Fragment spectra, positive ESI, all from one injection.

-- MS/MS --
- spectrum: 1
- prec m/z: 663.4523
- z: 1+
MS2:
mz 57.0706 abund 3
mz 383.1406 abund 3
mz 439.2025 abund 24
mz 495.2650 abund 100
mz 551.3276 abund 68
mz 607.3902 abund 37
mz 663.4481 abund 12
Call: [M+H]+ of C42H63O4P, probably Tris(2,4-di-tert-butylphenyl)phosphate, CC(C)(C)c1ccc(OP(=O)(Oc2ccc(C(C)(C)C)cc2C(C)(C)C)Oc2ccc(C(C)(C)C)cc2C(C)(C)C)c(C(C)(C)C)c1. Observed at 495 s.

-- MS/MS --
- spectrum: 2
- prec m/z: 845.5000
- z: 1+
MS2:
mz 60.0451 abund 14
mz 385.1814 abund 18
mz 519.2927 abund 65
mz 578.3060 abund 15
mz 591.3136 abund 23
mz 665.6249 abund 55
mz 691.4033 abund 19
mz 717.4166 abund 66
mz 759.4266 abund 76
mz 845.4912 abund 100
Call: No annotation. Observed at 496 s.

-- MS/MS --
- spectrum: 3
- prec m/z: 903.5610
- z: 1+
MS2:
mz 460.2247 abund 46 "C27H30N3O4+"
mz 492.2514 abund 56
mz 519.2380 abund 46 "C31H35O7+"
mz 520.2460 abund 100 "C29H34N3O6+"
mz 538.2563 abund 30 "C29H36N3O7+"
mz 565.2435 abund 34
mz 575.2649 abund 31 "C35H35N4O4+"
mz 606.2836 abund 92 "C36H38N4O5+•"
mz 625.2647 abund 70
mz 903.5596 abund 93 "C55H75N4O7+ (precursor)"
Call: Best ion formula, uncertain: C55H75N4O7+. This scan alone may not settle the call. Estimated probability 0.81. Observed at 497 s.
Ranked candidates for C55H74N4O7 [M+H]+: 0.10 C=Cc1c(C)c2cc3nc(c4c5nc(cc6[nH]c(cc1[nH]2)c(C)c6CC)C(C)=C5C(=O)OC4(O)C(=O)OC)C(CCC(=O)OCC=C(C)CCCC(C)CCCC(C)CCCC(C)C)C3C | 0.90 not listed

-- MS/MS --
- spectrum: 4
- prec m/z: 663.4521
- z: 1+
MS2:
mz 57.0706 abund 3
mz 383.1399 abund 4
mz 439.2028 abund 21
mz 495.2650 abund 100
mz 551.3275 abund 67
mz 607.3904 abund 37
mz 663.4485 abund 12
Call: [M+H]+ of C42H63O4P, probably Tris(2,4-di-tert-butylphenyl)phosphate, CC(C)(C)c1ccc(OP(=O)(Oc2ccc(C(C)(C)C)cc2C(C)(C)C)Oc2ccc(C(C)(C)C)cc2C(C)(C)C)c(C(C)(C)C)c1. Observed at 498 s.

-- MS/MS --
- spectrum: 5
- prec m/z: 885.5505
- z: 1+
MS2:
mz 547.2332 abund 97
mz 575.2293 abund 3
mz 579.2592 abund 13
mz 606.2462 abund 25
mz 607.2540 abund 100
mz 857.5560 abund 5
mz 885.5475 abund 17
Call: Best ion formula, uncertain: C55H73N4O6+. Observed at 494 s.

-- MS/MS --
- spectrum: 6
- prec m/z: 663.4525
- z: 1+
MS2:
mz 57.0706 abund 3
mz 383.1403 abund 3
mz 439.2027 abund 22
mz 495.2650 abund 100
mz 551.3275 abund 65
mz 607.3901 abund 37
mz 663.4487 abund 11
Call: [M+H]+ of C42H63O4P, probably Tris(2,4-di-tert-butylphenyl)phosphate, CC(C)(C)c1ccc(OP(=O)(Oc2ccc(C(C)(C)C)cc2C(C)(C)C)Oc2ccc(C(C)(C)C)cc2C(C)(C)C)c(C(C)(C)C)c1. Observed at 497 s.

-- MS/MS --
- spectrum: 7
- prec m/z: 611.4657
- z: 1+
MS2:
mz 81.0703 abund 19 "C6H9+"
mz 95.0858 abund 19 "C7H11+"
mz 121.1012 abund 18 "C9H13+"
mz 147.1166 abund 20 "C11H15+"
mz 161.1322 abund 18 "C12H17+"
mz 241.1952 abund 17 "C18H25+"
mz 259.2052 abund 35 "C18H27O+"
mz 333.2420 abund 22
mz 335.2574 abund 40
mz 611.4659 abund 100 "C39H63O5+ (precursor)"
Call: Ion formula C39H63O5+; adduct and structure open. Estimated probability 0.99. Observed at 497 s.

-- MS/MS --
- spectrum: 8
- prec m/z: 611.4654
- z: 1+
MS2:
mz 81.0703 abund 18 "C6H9+"
mz 95.0859 abund 20 "C7H11+"
mz 121.1012 abund 16 "C9H13+"
mz 135.1167 abund 17 "C10H15+"
mz 147.1166 abund 16 "C11H15+"
mz 161.1323 abund 15 "C12H17+"
mz 259.2052 abund 33 "C18H27O+"
mz 333.2418 abund 18
mz 335.2575 abund 34
mz 611.4661 abund 100 "C39H63O5+ (precursor)"
Call: Ion formula C39H63O5+; adduct and structure open. Estimated probability 0.99. Observed at 495 s.

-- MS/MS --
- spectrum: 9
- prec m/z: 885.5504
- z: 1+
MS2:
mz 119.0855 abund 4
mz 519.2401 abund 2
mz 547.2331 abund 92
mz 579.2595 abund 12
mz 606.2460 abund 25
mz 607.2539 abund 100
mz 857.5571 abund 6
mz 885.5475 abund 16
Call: Best ion formula, uncertain: C55H73N4O6+. Observed at 495 s.

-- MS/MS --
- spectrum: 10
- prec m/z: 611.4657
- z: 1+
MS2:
mz 81.0703 abund 18 "C6H9+"
mz 95.0858 abund 19 "C7H11+"
mz 121.1012 abund 17 "C9H13+"
mz 147.1167 abund 17 "C11H15+"
mz 161.1321 abund 16 "C12H17+"
mz 241.1955 abund 16 "C18H25+"
mz 259.2052 abund 39
mz 333.2415 abund 22
mz 335.2577 abund 37
mz 611.4659 abund 100 "C39H63O5+ (precursor)"
Call: Ion formula C39H63O5+; adduct and structure open. Estimated probability 0.99. Observed at 496 s.

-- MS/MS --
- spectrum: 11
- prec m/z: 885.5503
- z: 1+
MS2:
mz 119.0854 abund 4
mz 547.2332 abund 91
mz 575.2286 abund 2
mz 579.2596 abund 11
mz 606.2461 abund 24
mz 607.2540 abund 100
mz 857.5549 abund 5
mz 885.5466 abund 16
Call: Best ion formula, uncertain: C55H73N4O6+. Observed at 496 s.

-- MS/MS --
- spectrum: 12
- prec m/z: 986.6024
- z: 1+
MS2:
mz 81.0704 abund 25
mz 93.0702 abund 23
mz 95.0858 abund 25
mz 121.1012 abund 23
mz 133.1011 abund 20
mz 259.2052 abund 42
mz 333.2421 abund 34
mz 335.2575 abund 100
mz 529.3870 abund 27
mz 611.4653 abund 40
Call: By mass alone: 133.1011 C10H13+, 121.1012 C9H13+, 95.0858 C7H11+, 93.0702 C7H9+, 81.0704 C6H9+. Observed at 494 s.

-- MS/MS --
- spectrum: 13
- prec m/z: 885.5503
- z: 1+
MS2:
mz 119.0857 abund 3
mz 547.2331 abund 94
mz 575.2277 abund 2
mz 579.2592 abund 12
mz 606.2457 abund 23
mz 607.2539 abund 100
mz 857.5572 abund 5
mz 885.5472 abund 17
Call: Best ion formula, uncertain: C55H73N4O6+. Observed at 497 s.

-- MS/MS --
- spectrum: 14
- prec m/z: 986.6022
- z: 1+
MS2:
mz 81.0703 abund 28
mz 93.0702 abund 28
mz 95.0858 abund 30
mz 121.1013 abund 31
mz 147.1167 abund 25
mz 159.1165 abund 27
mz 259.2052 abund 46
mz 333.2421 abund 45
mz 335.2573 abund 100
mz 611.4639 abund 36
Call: By mass alone: 147.1167 C11H15+, 121.1013 C9H13+, 95.0858 C7H11+, 93.0702 C7H9+, 81.0703 C6H9+. Observed at 496 s.

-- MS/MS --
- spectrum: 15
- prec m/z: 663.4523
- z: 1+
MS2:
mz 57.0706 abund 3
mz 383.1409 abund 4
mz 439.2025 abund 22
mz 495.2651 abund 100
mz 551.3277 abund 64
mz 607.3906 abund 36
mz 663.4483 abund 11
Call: [M+H]+ of C42H63O4P, probably Tris(2,4-di-tert-butylphenyl)phosphate, CC(C)(C)c1ccc(OP(=O)(Oc2ccc(C(C)(C)C)cc2C(C)(C)C)Oc2ccc(C(C)(C)C)cc2C(C)(C)C)c(C(C)(C)C)c1. Observed at 496 s.

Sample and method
Species: Tradescantia
Mass spectrometer: Orbitrap Fusion
Study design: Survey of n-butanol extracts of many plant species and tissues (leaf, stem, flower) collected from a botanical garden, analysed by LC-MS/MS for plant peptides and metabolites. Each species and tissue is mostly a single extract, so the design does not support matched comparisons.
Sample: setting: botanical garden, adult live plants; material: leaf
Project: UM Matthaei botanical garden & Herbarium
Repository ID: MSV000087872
